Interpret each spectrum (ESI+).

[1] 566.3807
major, 30-100%: m/z 115.0868 [C5H11N2O+], 159.0766 [C6H11N2O3+], 319.2422, 337.2530, 495.3223 [C30H43N2O4+ (loss of H9NO3)], 513.3322 [C30H45N2O5+ (loss of 2 H2O + NH3)]
moderate, 5-30%: m/z 113.0711 [C5H9N2O+], 147.1167 [C11H15+], 159.1163 [C12H15+], 161.1324 [C12H17+], 173.1328 [C13H17+], 199.1481 [C15H19+], 223.1479 [C17H19+], 241.1184 [C11H17N2O4+], 355.2639 [C24H35O2+], 469.3423 [C29H45N2O3+ (loss of CH7NO4)], 530.3605 [C30H48N3O5+ (loss of 2 H2O)], 566.3821 [C30H52N3O7+ (precursor)]
Call: Likely Citrulline-CA, CC(CCC(=O)NC(CCCNC(N)=O)C(=O)O)C1CCC2C3C(O)CC4CC(O)CCC4(C)C3CC(O)C12C or a close isomer (C30H51N3O7, [M+H]+). Confidence 0.81. Elutes at 3.0 min.

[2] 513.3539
major, 30-100%: m/z 106.0500 [C3H8NO3+], 337.2527 [C24H33O+], 442.2954 [C27H40NO4+ (loss of H9NO3)], 460.3063 [C27H42NO5+ (loss of 2 H2O + NH3)]
moderate, 5-30%: m/z 88.0393 [C3H6NO2+], 159.1166 [C12H15+], 161.1325 [C12H17+], 319.2419 [C24H31+], 355.2638 [C24H35O2+]
minor, 0-5%: m/z 147.1166, 173.1329, 188.0913, 213.1637, 223.1473, 225.1638, 227.1437, 241.1592, 478.3167 [C27H44NO6+ (loss of H2O + NH3)]
Call: Tentatively Ser-CA, CC(CCC(=O)NC(CO)C(=O)O)C1CCC2C3C(O)CC4CC(O)CCC4(C)C3CC(O)C12C (C27H45NO7, [M+NH4]+). Confidence 0.69. Elutes at 3.1 min.
Candidates for C27H45NO7 [M+NH4]+, with the chance of each: Ser-CA, CC(CCC(=O)NC(CO)C(=O)O)C1CCC2C3C(O)CC4CC(O)CCC4(C)C3CC(O)C12C 0.69; not listed 0.31

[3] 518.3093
major, 30-100%: m/z 518.3089 [C27H45NNaO7+ (precursor)]
moderate, 5-30%: m/z 128.0317 [C3H7NNaO3+], 413.2663 [C24H38NaO4+], 500.2987 [C27H43NNaO6+ (loss of H2O)]
minor, 0-5%: m/z 244.0595, 273.7348, 431.0696, 456.3070
Call: Likely Ser-CA, CC(CCC(=O)NC(CO)C(=O)O)C1CCC2C3C(O)CC4CC(O)CCC4(C)C3CC(O)C12C or a close isomer (C27H45NO7, [M+Na]+). Confidence 0.90. Elutes at 3.1 min.
Candidates for C27H45NO7 [M+Na]+, with the chance of each: Ser-CA, CC(CCC(=O)NC(CO)C(=O)O)C1CCC2C3C(O)CC4CC(O)CCC4(C)C3CC(O)C12C 0.26; not listed 0.74

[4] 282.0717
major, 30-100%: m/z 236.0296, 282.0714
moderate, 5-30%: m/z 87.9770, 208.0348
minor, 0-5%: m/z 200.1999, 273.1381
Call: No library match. Candidate ion formulas, none certain: C7H18NNaO7P+ (86% of fragment height). Losses from the precursor: C2H6O to 236.0296. Elutes at 3.2 min.

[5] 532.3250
major, 30-100%: m/z 532.3248 [C28H47NNaO7+ (precursor)]
moderate, 5-30%: m/z 142.0477 [C4H9NNaO3+], 413.2671 [C24H38NaO4+], 470.3264, 514.3157 [C28H45NNaO6+ (loss of H2O)]
minor, 0-5%: m/z 183.1009 [C10H15O3+], 319.7004, 374.9483
Call: Composition C28H47NNaO7+; not identified further. Confidence 1.00. Elutes at 3.2 min.

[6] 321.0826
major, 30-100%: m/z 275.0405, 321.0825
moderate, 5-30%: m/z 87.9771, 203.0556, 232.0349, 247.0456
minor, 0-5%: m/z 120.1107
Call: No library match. Candidate ion formulas, none certain: C9H19N2NaO7P+ (96% of fragment height). Losses from the precursor: C2H6O to 275.0405. Elutes at 3.2 min.

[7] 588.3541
major, 30-100%: m/z 152.0707 [C8H10NO2+], 181.0496 [C9H9O4+], 198.0762 [C9H12NO4+]
moderate, 5-30%: m/z 135.0441 [C8H7O2+], 139.0390 [C7H7O3+], 159.1169 [C12H15+], 161.1325 [C12H17+], 319.2423 [C24H31+], 337.2527 [C24H33O+], 355.2638 [C24H35O2+], 534.3214 [C33H44NO5+ (loss of 3 H2O)], 552.3318 [C33H46NO6+ (loss of 2 H2O)]
minor, 0-5%: m/z 133.1015, 147.1170 [C11H15+], 173.1330, 199.1481 [C15H19+], 223.1483, 506.3269 [C32H44NO4+ (loss of CH6O4)]
Call: Likely Ldopa-ca, CC(CCC(=O)NC(Cc1ccc(O)c(O)c1)C(=O)O)C1CCC2C3C(O)CC4CC(O)CCC4(C)C3CC(O)C12C or a close isomer (C33H49NO8, [M+H]+). Confidence 0.87. Elutes at 3.4 min.

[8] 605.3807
major, 30-100%: m/z 152.0708 [C8H10NO2+], 181.0497 [C9H9O4+], 198.0762 [C9H12NO4+], 552.3322 [C33H46NO6+ (loss of 2 H2O + NH3)]
moderate, 5-30%: m/z 135.0444 [C8H7O2+], 159.1171 [C12H15+], 161.1326 [C12H17+], 319.2424 [C24H31+], 337.2529 [C24H33O+], 355.2633 [C24H35O2+], 506.3268 [C32H44NO4+ (loss of CH9NO4)], 534.3218 [C33H44NO5+ (loss of H9NO3)]
minor, 0-5%: m/z 139.0390, 147.1169, 173.1331, 199.1479, 223.1478, 280.1187
Call: Likely Ldopa-ca, CC(CCC(=O)NC(Cc1ccc(O)c(O)c1)C(=O)O)C1CCC2C3C(O)CC4CC(O)CCC4(C)C3CC(O)C12C or a close isomer (C33H49NO8, [M+NH4]+). Confidence 0.86. Elutes at 3.4 min.
Candidates for C33H49NO8 [M+NH4]+, with the chance of each: Ldopa-ca, CC(CCC(=O)NC(Cc1ccc(O)c(O)c1)C(=O)O)C1CCC2C3C(O)CC4CC(O)CCC4(C)C3CC(O)C12C 0.28; LDOPA-gMCA, CC(CCC(=O)NC(Cc1ccc(O)c(O)c1)C(=O)O)C1CCC2C3C(O)C(O)C4CC(O)CCC4(C)C3CCC12C (in silico) 0.11; not listed 0.61

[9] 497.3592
major, 30-100%: m/z 90.0551 [C3H8NO2+], 337.2528 [C24H33O+], 426.3007 [C27H40NO3+ (loss of H9NO3)], 444.3111 [C27H42NO4+ (loss of 2 H2O + NH3)]
moderate, 5-30%: m/z 159.1170 [C12H15+], 161.1325 [C12H17+], 173.1328 [C13H17+], 319.2422 [C24H31+], 355.2632 [C24H35O2+]
minor, 0-5%: m/z 147.1173, 172.0971 [C8H14NO3+], 175.1485, 199.1480 [C15H19+], 211.1482, 213.1639, 223.1487, 227.1806, 398.3045
Call: Tentatively CC(CCC(=O)NCCC(=O)O)C1CCC2C3C(O)CC4CC(O)CCC4(C)C3CC(O)C12C or a related isomer (C27H45NO6, [M+NH4]+). Class: Steroids and steroid derivatives. Confidence 0.52. Elutes at 3.5 min.

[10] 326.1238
major, 30-100%: m/z 136.0758 [C8H10NO+], 208.0969 [C11H14NO3+], 280.1183 [C14H18NO5+ (loss of CH2O2)]
moderate, 5-30%: m/z 91.0543 [C7H7+], 119.0493 [C8H7O+], 121.0648 [C8H9O+], 147.0804 [C10H11O+], 162.0551 [C9H8NO2+], 164.1071 [C10H14NO+], 234.0759 [C12H12NO4+ (loss of C3H8O3)], 236.1283 [C13H18NO3+ (loss of C2H2O4)], 252.0869 [C12H14NO5+ (loss of C3H6O2)]
minor, 0-5%: m/z 118.0646, 119.0857, 135.0678, 180.0661 [C9H10NO3+], 190.0853, 289.3092
Call: C15H20NO7+; most likely C15H19NO7 as [M+H]+. No structure assigned. Confidence 0.97. Elutes at 3.7 min.
Candidates for C15H19NO7 [M+H]+, with the chance of each: O=C(O)CCCC(NC(Cc1ccc(O)cc1)C(=O)O)C(=O)O 0.08; CCOC(=O)NC(Cc1ccc(OC(=O)OCC)cc1)C(=O)O 0.06; not listed 0.86

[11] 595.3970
major, 30-100%: m/z 142.0864 [C7H12NO2+], 159.0766 [C6H11N2O3+], 205.1185 [C8H17N2O4+], 319.2427 [C24H31+], 337.2531, 495.3234 [C30H43N2O4+], 513.3327 [C30H45N2O5+ (loss of C2H10O3)], 559.3747 [C32H51N2O6+ (loss of 2 H2O)]
moderate, 5-30%: m/z 113.0712 [C5H9N2O+], 115.0870 [C5H11N2O+], 159.1153, 161.1327 [C12H17+], 187.1085 [C8H15N2O3+], 199.1483 [C15H19+], 241.1182 [C11H17N2O4+], 355.2638 [C24H35O2+], 469.3438 [C29H45N2O3+], 541.3644 [C32H49N2O5+ (loss of 3 H2O)]
Call: C32H55N2O8+; most likely C32H54N2O8 as [M+H]+. No structure assigned. Confidence 0.80. Elutes at 3.7 min.

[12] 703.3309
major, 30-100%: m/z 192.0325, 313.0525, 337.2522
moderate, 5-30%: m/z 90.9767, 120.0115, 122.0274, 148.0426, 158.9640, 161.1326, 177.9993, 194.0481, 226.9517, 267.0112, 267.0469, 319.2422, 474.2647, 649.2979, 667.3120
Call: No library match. Formula: undetermined. Losses from the precursor: 3 H2O to 649.2979. Fragments with one fitting formula: 161.1326 C12H17+. Elutes at 3.8 min.

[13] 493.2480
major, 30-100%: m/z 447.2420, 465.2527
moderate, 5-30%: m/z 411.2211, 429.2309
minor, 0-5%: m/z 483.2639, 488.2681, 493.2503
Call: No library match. Candidate ion formulas, none certain: C23H41O9S+ (87% of fragment height). Losses from the precursor: CO to 465.2527, CH2O2 to 447.2420, CH2O2 + H2O to 429.2309. Elutes at 3.9 min.

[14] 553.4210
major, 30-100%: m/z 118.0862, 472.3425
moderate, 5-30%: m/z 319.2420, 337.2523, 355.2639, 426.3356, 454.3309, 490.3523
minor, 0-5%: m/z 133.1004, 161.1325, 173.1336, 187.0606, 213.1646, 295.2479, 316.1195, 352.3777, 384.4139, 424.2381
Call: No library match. Candidate ion formulas, none certain: C31H57N2O6+ (56% of fragment height). Fragments with one fitting formula: 118.0862 C5H12NO2+. Elutes at 4.0 min.

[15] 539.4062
major, 30-100%: m/z 86.0966 [C5H12N+], 132.1020 [C6H14NO2+], 337.2527, 468.3477 [C30H46NO3+ (loss of H9NO3)], 486.3580 [C30H48NO4+ (loss of 2 H2O + NH3)]
moderate, 5-30%: m/z 159.1168 [C12H15+], 161.1321 [C12H17+], 214.1442 [C11H20NO3+], 319.2423, 355.2635, 440.3520 [C29H46NO2+ (loss of CH9NO4)]
minor, 0-5%: m/z 95.0859, 147.1166, 173.1328, 199.1483, 211.1485, 241.1591, 504.3663
Call: Likely Leucocholic acid, CC(C)CC(NC(=O)CCC(C)C1CCC2C3C(O)CC4CC(O)CCC4(C)C3CC(O)C12C)C(=O)O or a close isomer (C30H51NO6, [M+NH4]+). Confidence 0.80. Elutes at 4.2 min.
Candidates for C30H51NO6 [M+NH4]+, with the chance of each: Leucocholic acid, CC(C)CC(NC(=O)CCC(C)C1CCC2C3C(O)CC4CC(O)CCC4(C)C3CC(O)C12C)C(=O)O 0.80; not listed 0.20

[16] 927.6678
major, 30-100%: m/z 84.0810 [C5H10N+]
moderate, 5-30%: m/z 129.1022 [C6H13N2O+], 130.0863 [C6H12NO2+], 147.1132 [C6H15N2O2+], 337.2537 [C24H33O+], 483.3558, 501.3687 [C30H49N2O4+], 837.6035, 855.6273 [C54H83N2O6+ (loss of H8O4)]
minor, 0-5%: m/z 159.1174, 161.1326 [C12H17+], 319.2438, 386.8486, 420.3260 [C29H42NO+], 438.3358, 665.1409, 874.7472, 891.6447 [C54H87N2O8+ (loss of 2 H2O)]
Call: Best ion formula, uncertain: C54H91N2O10+. Confidence 0.67. Elutes at 4.6 min.
Candidates for C54H90N2O10 [M+H]+, with the chance of each: CC(CCC(=O)NCCCCC(NC(=O)CCC(C)C1CCC2C3C(O)CC4CC(O)CCC4(C)C3CC(O)C12C)C(=O)O)C1CCC2C3C(O)CC4CC(O)CCC4(C)C3CC(O)C12C 0.18; CC(CCC(=O)NCCCCC(NC(=O)CCC(C)C1CCC2C3C(O)C(O)C4CC(O)CCC4(C)C3CCC12C)C(=O)O)C1CCC2C3C(O)C(O)C4CC(O)CCC4(C)C3CCC12C (in silico) 0.03; not listed 0.79

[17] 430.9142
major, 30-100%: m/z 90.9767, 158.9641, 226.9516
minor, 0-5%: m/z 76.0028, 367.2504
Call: Reads as salt cluster ion (C6H6O12Na7+). Confidence 0.84. Elutes at 4.7 min.

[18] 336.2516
major, 30-100%: m/z 336.2510 [C18H35NNaO3+ (precursor)]
moderate, 5-30%: m/z 90.9766, 180.0996 [C8H15NNaO2+], 194.1151 [C9H17NNaO2+], 208.1306 [C10H19NNaO2+]
minor, 0-5%: m/z 103.0394 [C4H7O3+], 123.1265, 158.9642, 188.9737
Call: Best ion formula, uncertain: C18H35NNaO3+. This scan alone may not settle the call. Confidence 0.88. Elutes at 5.1 min.
Candidates for C18H35NO3 [M+Na]+, with the chance of each: 9-(nonanoylamino)nonanoic Acid, CCCCCCCCC(=O)NCCCCCCCCC(=O)O 0.05; N-palmitoylglycine, CCCCCCCCCCCCCCCC(=O)NCC(=O)O 0.03; GABA-C14:0, CCCCCCCCCCCCCC(=O)NCCCC(=O)O 0.03; not listed 0.89

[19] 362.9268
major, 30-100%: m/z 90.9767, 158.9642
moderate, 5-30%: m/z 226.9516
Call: Reads as inorganic or metal-containing ion. Confidence 0.80. Elutes at 5.3 min.

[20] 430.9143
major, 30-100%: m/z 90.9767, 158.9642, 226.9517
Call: Reads as salt cluster ion (C6H6O12Na7+). Confidence 0.84. Elutes at 5.4 min.

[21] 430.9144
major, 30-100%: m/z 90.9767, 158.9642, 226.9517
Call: Reads as salt cluster ion (C6H6O12Na7+). Confidence 0.84. Elutes at 6.1 min.

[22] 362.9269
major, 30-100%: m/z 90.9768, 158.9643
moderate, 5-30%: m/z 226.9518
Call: Reads as inorganic or metal-containing ion. Confidence 0.80. Elutes at 6.2 min.

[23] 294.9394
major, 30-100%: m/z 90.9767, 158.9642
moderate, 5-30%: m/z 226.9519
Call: Reads as inorganic or metal-containing ion. Confidence 0.80. Elutes at 6.4 min.

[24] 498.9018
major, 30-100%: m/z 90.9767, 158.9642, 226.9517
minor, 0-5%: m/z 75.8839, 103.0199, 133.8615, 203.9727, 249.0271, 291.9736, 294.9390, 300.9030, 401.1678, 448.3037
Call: Reads as salt cluster ion (C7H3O10F6Na6+). Confidence 0.96. Elutes at 6.7 min.

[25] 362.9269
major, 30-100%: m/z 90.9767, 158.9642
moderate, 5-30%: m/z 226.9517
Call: Reads as inorganic or metal-containing ion. Confidence 0.80. Elutes at 6.8 min.

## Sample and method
Mass spectrometer: Q Exactive
This injection: run type: standard; material: synthetic conjugated bile acid mixture (bile acids CA, CDCA, DCA, HDCA, UDCA, aMCA, bMCA, gMCA with amino acids); method: Q Exactive, positive mode LC-MS/MS
Study: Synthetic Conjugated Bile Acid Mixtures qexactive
Tags: bile acids, synthesis, standards
